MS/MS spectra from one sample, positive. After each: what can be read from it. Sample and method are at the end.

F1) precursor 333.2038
55.055 (1, C4H7+), 57.071 (1, C4H9+), 67.055 (2, C5H7+), 69.071 (1, C5H9+), 79.055 (1, C6H7+), 81.071 (1, C6H9+), 91.055 (2, C7H7+), 93.070 (3, C7H9+), 95.086 (1, C7H11+), 98.985 (7), 105.070 (2, C8H9+), 107.086 (2, C8H11+), 109.102 (1, C8H13+), 119.086 (2, C9H11+), 121.101 (1, C9H13+), 131.086 (1, C10H11+), 133.101 (2, C10H13+), 333.204 (100, C18H30NaO4+ (precursor))
Identity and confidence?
C18H30NaO4+; most likely C18H30O4 as [M+Na]+. No structure assigned. (p = 0.89). CE 27.5.

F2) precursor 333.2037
55.055 (2, C4H7+), 67.055 (2, C5H7+), 69.071 (1, C5H9+), 81.070 (2, C6H9+), 91.055 (2, C7H7+), 93.071 (2, C7H9+), 95.086 (2, C7H11+), 98.985 (15), 105.070 (3, C8H9+), 107.086 (2, C8H11+), 109.065 (1, C7H9O+), 109.102 (4, C8H13+), 119.086 (2, C9H11+), 121.101 (2, C9H13+), 131.086 (1, C10H11+), 133.101 (1, C10H13+), 176.989 (2), 333.204 (100, C18H30NaO4+ (precursor))
Best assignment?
C18H30NaO4+; most likely C18H30O4 as [M+Na]+. No structure assigned. (p = 0.87). CE 27.5.

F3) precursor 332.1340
61.029 (3), 69.034 (6, C4H5O+), 70.066 (4, C4H8N+), 85.029 (12, C4H5O2+), 97.029 (5, C5H5O2+), 106.065 (8, C7H8N+), 108.081 (90, C7H10N+), 123.068 (4), 124.076 (23, C7H10NO+), 134.060 (12, C8H8NO+ (loss of C6H14O7)), 136.076 (12, C8H10NO+ (loss of C6H12O7)), 152.071 (100, C8H10NO2+ (loss of C6H12O6)), 170.081 (22, C8H12NO3+ (loss of C6H10O5)), 314.123 (38, C14H20NO7+ (loss of H2O)), 332.134 (75, C14H22NO8+ (precursor))
What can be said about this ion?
[M+H]+ of C14H21NO8; a weak lead is Pyridoxine + O-Hex, Cc1ncc(COC2OC(CO)C(O)C(O)C2O)c(CO)c1O or something close to it. Class: Pyridines and derivatives. (p = 0.68). CE 27.5.
Structure candidates for C14H21NO8 [M+H]+, most likely first: 24% Pyridoxine + O-Hex, Cc1ncc(COC2OC(CO)C(O)C(O)C2O)c(CO)c1O | 6% Cc1ncc(COCC2OC(O)C(O)C(O)C2O)c(CO)c1O | 4% Cc1ncc(COC2(CO)OC(CO)C(O)C2O)c(CO)c1O | 66% none of these

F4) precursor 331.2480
55.055 (21, C4H7+), 67.055 (54, C5H7+), 69.071 (24, C5H9+), 71.050 (17, C4H7O+), 79.055 (35, C6H7+), 81.071 (61, C6H9+), 91.055 (20, C7H7+), 93.071 (55, C7H9+), 95.086 (49, C7H11+), 98.985 (100), 99.081 (16, C6H11O+), 107.086 (29, C8H11+), 109.102 (24, C8H13+), 121.102 (54, C9H13+), 135.117 (34, C10H15+ (loss of C8H20O5)), 259.206 (18, C18H27O+ (loss of H8O4)), 277.216 (58, C18H29O2+ (loss of 3 H2O)), 295.226 (25)
Best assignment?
C18H35O5+; most likely C18H34O5 as [M+H]+. No structure assigned. (p = 0.84). CE 27.5.

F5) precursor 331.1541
91.055 (20, C7H7+), 98.985 (100), 119.049 (11, C8H7O+), 129.070 (11, C10H9+), 137.060 (56, C8H9O2+ (loss of C11H14O3)), 151.075 (68, C9H11O2+ (loss of C10H12O3)), 161.060 (18, C10H9O2+ (loss of C9H14O3)), 163.076 (16, C10H11O2+ (loss of C9H12O3)), 169.122 (38, C10H17O2+ (loss of C9H6O3)), 189.091 (24, C12H13O2+ (loss of C7H10O3)), 195.081 (15, C14H11O+ (loss of C5H12O4)), 227.107 (19, C15H15O2+ (loss of C4H8O3)), 253.086 (10, C16H13O3+ (loss of C3H10O2)), 253.122 (12, C17H17O2+ (loss of C2H6O3)), 255.102 (21, C16H15O3+ (loss of C3H8O2)), 285.112 (15), 287.128 (34, C17H19O4+ (loss of C2H4O)), 313.144 (12, C19H21O4+ (loss of H2O))
Annotation?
C19H23O5+; most likely C19H22O5 as [M+H]+. No structure assigned. (p = 0.85). CE 27.5.

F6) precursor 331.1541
91.055 (20, C7H7+), 98.985 (100), 119.049 (14, C8H7O+), 129.070 (9, C10H9+), 137.060 (53, C8H9O2+ (loss of C11H14O3)), 149.060 (10, C9H9O2+ (loss of C10H14O3)), 151.075 (75, C9H11O2+ (loss of C10H12O3)), 163.075 (15, C10H11O2+ (loss of C9H12O3)), 167.086 (12, C13H11+ (loss of C6H12O5)), 189.091 (26, C12H13O2+ (loss of C7H10O3)), 195.081 (18, C14H11O+ (loss of C5H12O4)), 227.107 (21, C15H15O2+ (loss of C4H8O3)), 253.086 (10, C16H13O3+ (loss of C3H10O2)), 253.123 (12, C17H17O2+ (loss of C2H6O3)), 255.102 (26, C16H15O3+ (loss of C3H8O2)), 285.112 (16, C17H17O4+ (loss of C2H6O)), 287.128 (42, C17H19O4+ (loss of C2H4O)), 313.143 (14)
What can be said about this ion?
C19H23O5+; most likely C19H22O5 as [M+H]+. No structure assigned. (p = 0.86). CE 27.5.

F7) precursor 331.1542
91.055 (30, C7H7+), 98.985 (73), 119.049 (18, C8H7O+), 129.070 (18, C10H9+), 137.060 (87, C8H9O2+ (loss of C11H14O3)), 151.075 (100, C9H11O2+ (loss of C10H12O3)), 161.060 (17, C10H9O2+ (loss of C9H14O3)), 163.075 (22, C10H11O2+ (loss of C9H12O3)), 167.086 (18, C13H11+ (loss of C6H12O5)), 169.122 (30, C10H17O2+ (loss of C9H6O3)), 189.091 (36, C12H13O2+ (loss of C7H10O3)), 195.081 (25, C14H11O+ (loss of C5H12O4)), 227.107 (31, C15H15O2+ (loss of C4H8O3)), 253.122 (17, C17H17O2+ (loss of C2H6O3)), 255.102 (30, C16H15O3+ (loss of C3H8O2)), 285.112 (26, C17H17O4+ (loss of C2H6O)), 287.128 (57, C17H19O4+ (loss of C2H4O)), 313.143 (20, C19H21O4+ (loss of H2O))
What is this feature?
C19H23O5+; most likely C19H22O5 as [M+H]+. No structure assigned. (p = 0.86). CE 27.5.

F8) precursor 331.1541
81.034 (13, C5H5O+), 91.055 (24, C7H7+), 98.985 (100), 119.050 (15, C8H7O+), 137.060 (67, C8H9O2+ (loss of C11H14O3)), 151.040 (12, C8H7O3+ (loss of C11H16O2)), 151.076 (70, C9H11O2+ (loss of C10H12O3)), 163.076 (16, C10H11O2+ (loss of C9H12O3)), 167.086 (10, C13H11+ (loss of C6H12O5)), 189.091 (25, C12H13O2+ (loss of C7H10O3)), 195.081 (18, C14H11O+ (loss of C5H12O4)), 227.107 (17, C15H15O2+ (loss of C4H8O3)), 253.086 (12, C16H13O3+ (loss of C3H10O2)), 253.122 (11), 255.102 (24, C16H15O3+ (loss of C3H8O2)), 285.112 (14, C17H17O4+ (loss of C2H6O)), 287.128 (44, C17H19O4+ (loss of C2H4O)), 313.145 (15, C19H21O4+ (loss of H2O))
Annotation?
C19H23O5+; most likely C19H22O5 as [M+H]+. No structure assigned. (p = 0.86). CE 27.5.

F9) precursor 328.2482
55.055 (12, C4H7+), 67.055 (34, C5H7+), 69.071 (24, C5H9+), 79.055 (23, C6H7+), 81.071 (49, C6H9+), 91.055 (21, C7H7+), 93.070 (24, C7H9+), 95.086 (19, C7H11+), 98.985 (100), 105.070 (22, C8H9+), 107.086 (15, C8H11+), 119.086 (18, C9H11+), 133.102 (13, C10H13+ (loss of C8H21NO4)), 135.117 (17, C10H15+ (loss of C8H19NO4)), 147.117 (13, C11H15+ (loss of C7H19NO4)), 181.122 (12, C11H17O2+ (loss of C7H17NO2)), 195.139 (12, C12H19O2+ (loss of C6H15NO2)), 275.201 (19, C18H27O2+ (loss of 2 H2O + NH3))
What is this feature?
C18H34NO4+; most likely C18H30O4 as [M+NH4]+. No structure assigned. (p = 0.89). CE 27.5.

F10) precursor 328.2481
55.055 (10, C4H7+), 67.055 (25, C5H7+), 69.071 (19, C5H9+), 79.055 (19, C6H7+), 81.071 (36, C6H9+), 91.055 (14, C7H7+), 93.070 (17, C7H9+), 95.086 (14, C7H11+), 98.985 (100), 105.070 (13, C8H9+), 107.086 (12, C8H11+), 119.086 (11, C9H11+), 133.101 (12, C10H13+ (loss of C8H21NO4)), 135.117 (14, C10H15+ (loss of C8H19NO4)), 147.117 (10, C11H15+ (loss of C7H19NO4)), 174.992 (9), 181.123 (10, C11H17O2+ (loss of C7H17NO2)), 275.200 (16, C18H27O2+ (loss of 2 H2O + NH3))
What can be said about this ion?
C18H34NO4+; most likely C18H30O4 as [M+NH4]+. No structure assigned. (p = 0.88). CE 27.5.

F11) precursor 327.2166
55.055 (34, C4H7+), 67.055 (21, C5H7+), 69.071 (13, C5H9+), 79.055 (21, C6H7+), 81.071 (41, C6H9+), 83.086 (19, C6H11+), 93.071 (11, C7H9+), 95.086 (11, C7H11+), 97.102 (36, C7H13+), 98.985 (100), 107.086 (13, C8H11+), 123.081 (15, C8H11O+), 125.096 (32, C8H13O+), 174.992 (17), 189.112 (39, C9H17O4+ (loss of C9H14O)), 273.185 (14, C18H25O2+ (loss of 3 H2O)), 291.196 (63, C18H27O3+ (loss of 2 H2O)), 309.206 (32, C18H29O4+ (loss of H2O))
Which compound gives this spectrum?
C18H31O5+; most likely C18H30O5 as [M+H]+. No structure assigned. (p = 0.75). CE 27.5.

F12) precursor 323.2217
55.055 (34, C4H7+), 67.055 (74, C5H7+), 79.055 (52, C6H7+), 81.071 (100, C6H9+), 83.050 (26, C5H7O+), 91.055 (63, C7H7+), 93.071 (57, C7H9+), 95.086 (30, C7H11+), 105.070 (65, C8H9+), 107.086 (51, C8H11+), 109.102 (57, C8H13+), 119.086 (29, C9H11+), 133.101 (98, C10H13+ (loss of C9H18O4)), 151.112 (82, C10H15O+ (loss of C9H16O3)), 183.138 (31, C11H19O2+ (loss of C8H12O2)), 273.185 (35, C18H25O2+ (loss of CH6O2)), 291.196 (56, C18H27O3+ (loss of CH4O)), 323.221 (26, C19H31O4+ (precursor))
Identity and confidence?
A weak lead: FA 18:4;O2 methyl ester, C19H30O4, [M+H]+. (p = 0.52). CE 27.5.

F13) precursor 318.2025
55.055 (6, C4H7+), 60.045 (33, C2H6NO+), 70.066 (11, C4H8N+), 72.082 (77, C4H10N+), 84.081 (8, C5H10N+), 85.029 (4, C4H5O2+), 86.097 (85, C5H12N+), 87.056 (15, C3H7N2O+), 114.092 (17, C6H12NO+), 118.087 (10, C5H12NO2+), 120.081 (7, C8H10N+ (loss of C6H18N2O5)), 132.102 (6, C6H14NO2+ (loss of C8H14N2O3)), 159.113 (100, C7H15N2O2+ (loss of C7H13NO3)), 173.129 (32, C8H17N2O2+ (loss of C6H11NO3)), 187.108 (40, C8H15N2O3+ (loss of C6H13NO2)), 201.123 (31, C9H17N2O3+ (loss of C5H11NO2)), 205.118 (23, C8H17N2O4+ (loss of C6H11NO)), 301.155 (5)
Which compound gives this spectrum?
[M+H]+ of C14H27N3O5; a weak lead is Ser-Val-Leu, CC(C)CC(NC(=O)C(NC(=O)C(N)CO)C(C)C)C(=O)O or something close to it. Class: Carboxylic acids and derivatives. (p = 0.52). CE 27.5.
Structure candidates for C14H27N3O5 [M+H]+, most likely first: 20% Ser-Val-Ile, CCC(C)C(NC(=O)C(NC(=O)C(N)CO)C(C)C)C(=O)O | 15% Ser-Val-Leu, CC(C)CC(NC(=O)C(NC(=O)C(N)CO)C(C)C)C(=O)O | 7% Ser-Leu-Val, CC(C)CC(NC(=O)C(N)CO)C(=O)NC(C(=O)O)C(C)C | 58% none of these

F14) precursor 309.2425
55.055 (91, C4H7+), 67.055 (51, C5H7+), 69.071 (24, C5H9+), 79.055 (32, C6H7+), 81.071 (68, C6H9+), 83.086 (100, C6H11+), 91.055 (36, C7H7+), 93.071 (37, C7H9+), 95.086 (29, C7H11+), 105.070 (33, C8H9+), 107.086 (23, C8H11+), 111.081 (28, C7H11O+ (loss of C12H22O2)), 121.101 (22, C9H13+ (loss of C10H20O3)), 133.101 (41, C10H13+ (loss of C9H20O3)), 147.117 (31, C11H15+ (loss of C8H18O3)), 149.133 (29, C11H17+ (loss of C8H16O3)), 277.216 (72, C18H29O2+ (loss of CH4O)), 309.243 (32, C19H33O3+ (precursor))
Identity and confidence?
A weak lead: FA 18:3;O methyl ester, C19H32O3, [M+H]+. (p = 0.62). CE 27.5.

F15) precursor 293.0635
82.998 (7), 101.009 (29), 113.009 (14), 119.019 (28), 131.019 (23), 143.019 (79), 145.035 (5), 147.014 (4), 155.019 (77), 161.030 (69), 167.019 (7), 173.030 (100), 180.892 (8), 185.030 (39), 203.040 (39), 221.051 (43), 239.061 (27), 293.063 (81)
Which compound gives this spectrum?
Formula candidates: C7H18O10P+ (50% of fragment height). CE 27.5.

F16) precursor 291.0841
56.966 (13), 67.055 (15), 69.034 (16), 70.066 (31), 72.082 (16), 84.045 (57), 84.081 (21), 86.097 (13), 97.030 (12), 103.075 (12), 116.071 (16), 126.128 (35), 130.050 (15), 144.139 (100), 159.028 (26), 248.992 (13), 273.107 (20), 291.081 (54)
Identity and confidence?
Fragments with one fitting formula: 130.050 C5H8NO3+, 116.071 C5H10NO2+, 86.097 C5H12N+, 84.081 C5H10N+, 69.034 C4H5O+. Possible markers: 84.081 (lysine or pipecolate immonium). CE 27.5.

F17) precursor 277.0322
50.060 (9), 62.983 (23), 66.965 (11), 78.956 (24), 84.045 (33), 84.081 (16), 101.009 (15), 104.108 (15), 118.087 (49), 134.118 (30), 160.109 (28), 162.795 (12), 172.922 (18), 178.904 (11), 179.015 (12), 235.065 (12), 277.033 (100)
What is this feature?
Fragments with one fitting formula: 84.045 C4H6NO+. Possible markers: 84.045 (glutamate or glutamine fragment). CE 27.5.

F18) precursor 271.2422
81.071 (29, C6H9+ (loss of C14H22)), 93.071 (20, C7H9+ (loss of C13H22)), 95.086 (30, C7H11+ (loss of C13H20)), 105.070 (19, C8H9+ (loss of C12H22)), 107.086 (23, C8H11+ (loss of C12H20)), 109.102 (27, C8H13+ (loss of C12H18)), 119.086 (21, C9H11+ (loss of C11H20)), 121.102 (21, C9H13+ (loss of C11H18)), 147.117 (15, C11H15+ (loss of C9H16)), 149.133 (15, C11H17+ (loss of C9H14)), 159.117 (15, C12H15+ (loss of C8H16)), 161.133 (19, C12H17+ (loss of C8H14)), 211.099 (19), 215.180 (15, C16H23+ (loss of C4H8)), 226.123 (39), 228.126 (25), 243.150 (25), 271.242 (100, C20H31+ (precursor))
What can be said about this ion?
The ion is C20H31+. (p = 1.00). CE 27.5.

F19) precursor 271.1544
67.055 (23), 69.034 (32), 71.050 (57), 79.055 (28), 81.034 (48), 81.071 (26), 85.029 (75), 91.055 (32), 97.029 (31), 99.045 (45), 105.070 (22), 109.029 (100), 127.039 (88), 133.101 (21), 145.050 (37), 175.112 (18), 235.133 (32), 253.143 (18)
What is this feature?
Losses from the precursor: H2O to 253.143, 2 H2O to 235.133. Fragments with one fitting formula: 145.050 C6H9O4+, 133.101 C10H13+, 127.039 C6H7O3+, 109.029 C6H5O2+, 105.070 C8H9+, 99.045 C5H7O2+, 97.029 C5H5O2+, 91.055 C7H7+, 81.071 C6H9+, 79.055 C6H7+. Possible markers: 91.055 (benzyl or tropylium). CE 27.5.

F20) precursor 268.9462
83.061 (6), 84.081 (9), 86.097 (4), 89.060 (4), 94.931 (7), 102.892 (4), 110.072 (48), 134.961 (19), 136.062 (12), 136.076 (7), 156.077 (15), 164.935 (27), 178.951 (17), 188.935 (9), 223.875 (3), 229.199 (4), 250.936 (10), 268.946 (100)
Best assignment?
Losses from the precursor: H2O to 250.936. CE 27.5.

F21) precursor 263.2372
55.055 (15, C4H7+), 67.055 (84, C5H7+ (loss of C13H24O)), 69.071 (16, C5H9+ (loss of C13H22O)), 79.055 (23, C6H7+ (loss of C12H24O)), 81.071 (100, C6H9+ (loss of C12H22O)), 83.086 (14, C6H11+ (loss of C12H20O)), 91.055 (18, C7H7+ (loss of C11H24O)), 93.071 (25, C7H9+ (loss of C11H22O)), 95.086 (91, C7H11+ (loss of C11H20O)), 105.070 (14, C8H9+ (loss of C10H22O)), 107.086 (17, C8H11+ (loss of C10H20O)), 109.102 (50, C8H13+ (loss of C10H18O)), 119.086 (16, C9H11+ (loss of C9H20O)), 121.102 (19, C9H13+ (loss of C9H18O)), 123.117 (23, C9H15+ (loss of C9H16O)), 133.101 (21, C10H13+ (loss of C8H18O)), 245.227 (42, C18H29+ (loss of H2O)), 263.237 (89, C18H31O+ (precursor))
Which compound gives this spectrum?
The ion is C18H31O+. Class: Fatty Acyls. (p = 1.00). CE 27.5.

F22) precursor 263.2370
55.055 (14, C4H7+), 57.071 (13, C4H9+), 67.055 (81, C5H7+ (loss of C13H24O)), 69.071 (15, C5H9+ (loss of C13H22O)), 79.055 (20, C6H7+ (loss of C12H24O)), 81.071 (100, C6H9+ (loss of C12H22O)), 83.086 (14, C6H11+ (loss of C12H20O)), 91.055 (17, C7H7+ (loss of C11H24O)), 93.070 (24, C7H9+ (loss of C11H22O)), 95.086 (87, C7H11+ (loss of C11H20O)), 107.086 (14, C8H11+ (loss of C10H20O)), 109.102 (48, C8H13+ (loss of C10H18O)), 119.086 (13, C9H11+ (loss of C9H20O)), 121.101 (17, C9H13+ (loss of C9H18O)), 123.117 (21, C9H15+ (loss of C9H16O)), 133.101 (17, C10H13+ (loss of C8H18O)), 245.227 (45, C18H29+ (loss of H2O)), 263.237 (94, C18H31O+ (precursor))
Best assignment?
The ion is C18H31O+. Class: Fatty Acyls. (p = 1.00). CE 27.5.

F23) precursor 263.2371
55.055 (14, C4H7+), 57.071 (14, C4H9+), 67.055 (89, C5H7+ (loss of C13H24O)), 69.071 (17, C5H9+ (loss of C13H22O)), 79.055 (23, C6H7+ (loss of C12H24O)), 81.071 (100, C6H9+ (loss of C12H22O)), 83.086 (14, C6H11+ (loss of C12H20O)), 91.055 (18, C7H7+ (loss of C11H24O)), 93.071 (26, C7H9+ (loss of C11H22O)), 95.086 (86, C7H11+ (loss of C11H20O)), 107.086 (16, C8H11+ (loss of C10H20O)), 109.102 (46, C8H13+ (loss of C10H18O)), 121.102 (19, C9H13+ (loss of C9H18O)), 123.117 (21, C9H15+ (loss of C9H16O)), 133.101 (16, C10H13+ (loss of C8H18O)), 161.133 (14, C12H17+ (loss of C6H14O)), 245.227 (41, C18H29+ (loss of H2O)), 263.237 (91, C18H31O+ (precursor))
Annotation?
The ion is C18H31O+. Class: Fatty Acyls. (p = 1.00). CE 27.5.

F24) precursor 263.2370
55.055 (14, C4H7+), 67.055 (87, C5H7+ (loss of C13H24O)), 69.071 (16, C5H9+ (loss of C13H22O)), 79.055 (22, C6H7+ (loss of C12H24O)), 81.071 (100, C6H9+ (loss of C12H22O)), 83.086 (15, C6H11+ (loss of C12H20O)), 91.055 (17, C7H7+ (loss of C11H24O)), 93.070 (23, C7H9+ (loss of C11H22O)), 95.086 (86, C7H11+ (loss of C11H20O)), 105.070 (15, C8H9+ (loss of C10H22O)), 107.086 (14, C8H11+ (loss of C10H20O)), 109.102 (46, C8H13+ (loss of C10H18O)), 119.086 (14, C9H11+ (loss of C9H20O)), 121.101 (17, C9H13+ (loss of C9H18O)), 123.117 (21, C9H15+ (loss of C9H16O)), 133.101 (16, C10H13+ (loss of C8H18O)), 245.227 (40, C18H29+ (loss of H2O)), 263.237 (95, C18H31O+ (precursor))
What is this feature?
The ion is C18H31O+. Class: Fatty Acyls. (p = 1.00). CE 27.5.

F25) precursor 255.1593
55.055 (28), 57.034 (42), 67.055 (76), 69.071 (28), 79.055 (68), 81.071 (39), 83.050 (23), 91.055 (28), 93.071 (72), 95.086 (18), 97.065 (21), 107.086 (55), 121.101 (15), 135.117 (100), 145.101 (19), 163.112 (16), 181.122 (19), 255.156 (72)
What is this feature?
Fragments with one fitting formula: 163.112 C11H15O+, 135.117 C10H15+, 121.101 C9H13+, 107.086 C8H11+, 97.065 C6H9O+, 95.086 C7H11+, 93.071 C7H9+, 91.055 C7H7+, 83.050 C5H7O+, 81.071 C6H9+. Possible markers: 91.055 (benzyl or tropylium). CE 27.5.

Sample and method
Study organism: Begonia cucullata
Acquired on: Q Exactive
Project: Reference metabolome of Begonia cucullata, several tissues, redundant spectra removed
